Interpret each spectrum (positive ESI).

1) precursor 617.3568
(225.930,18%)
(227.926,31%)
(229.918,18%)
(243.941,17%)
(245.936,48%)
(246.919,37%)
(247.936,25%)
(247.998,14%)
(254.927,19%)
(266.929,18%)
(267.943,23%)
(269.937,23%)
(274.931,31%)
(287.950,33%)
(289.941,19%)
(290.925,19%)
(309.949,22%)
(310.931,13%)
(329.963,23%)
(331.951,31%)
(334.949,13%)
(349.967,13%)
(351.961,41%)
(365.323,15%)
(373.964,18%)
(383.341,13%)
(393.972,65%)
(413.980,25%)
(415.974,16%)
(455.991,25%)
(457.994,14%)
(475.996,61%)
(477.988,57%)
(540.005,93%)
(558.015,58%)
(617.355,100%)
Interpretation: The ion is C35H50N2NaO6+. This ion alone may not settle the call. Some main peaks are unassigned, so the spectrum may be mixed. Elutes at 305 s.

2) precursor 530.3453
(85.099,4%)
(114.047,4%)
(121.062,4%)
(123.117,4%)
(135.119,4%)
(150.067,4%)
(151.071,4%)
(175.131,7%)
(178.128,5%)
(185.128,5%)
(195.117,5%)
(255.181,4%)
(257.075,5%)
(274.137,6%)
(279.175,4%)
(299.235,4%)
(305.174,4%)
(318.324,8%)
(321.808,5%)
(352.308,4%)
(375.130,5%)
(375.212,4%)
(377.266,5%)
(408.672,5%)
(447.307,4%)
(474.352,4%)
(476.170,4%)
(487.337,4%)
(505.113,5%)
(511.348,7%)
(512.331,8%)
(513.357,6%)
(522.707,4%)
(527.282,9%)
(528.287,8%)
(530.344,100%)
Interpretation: Ion formula probably C29H49NNaO6+. This ion alone may not settle the call. Elutes at 308 s.

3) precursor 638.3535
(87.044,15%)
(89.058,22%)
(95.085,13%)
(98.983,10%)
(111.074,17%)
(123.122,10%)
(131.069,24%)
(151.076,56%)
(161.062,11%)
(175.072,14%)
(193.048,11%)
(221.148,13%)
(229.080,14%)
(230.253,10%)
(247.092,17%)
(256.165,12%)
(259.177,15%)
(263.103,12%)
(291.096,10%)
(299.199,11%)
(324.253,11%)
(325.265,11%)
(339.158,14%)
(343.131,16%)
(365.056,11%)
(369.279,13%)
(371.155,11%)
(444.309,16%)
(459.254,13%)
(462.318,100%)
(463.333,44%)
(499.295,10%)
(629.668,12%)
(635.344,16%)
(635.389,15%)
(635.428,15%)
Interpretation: Precursor loses C6H8O6 to 462.318. Low-mass fragments fit 151.076 C9H11O2+, 95.085 C7H11+, 87.044 C4H7O2+. Elutes at 318 s.

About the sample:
Source: Homo sapiens
Acquired on: maXis
Study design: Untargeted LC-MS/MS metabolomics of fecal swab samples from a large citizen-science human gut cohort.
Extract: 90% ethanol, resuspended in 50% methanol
Clinical group: unhealthy (not otherwise specified)
Material: feces
Data set: AmericanGut3K dataset
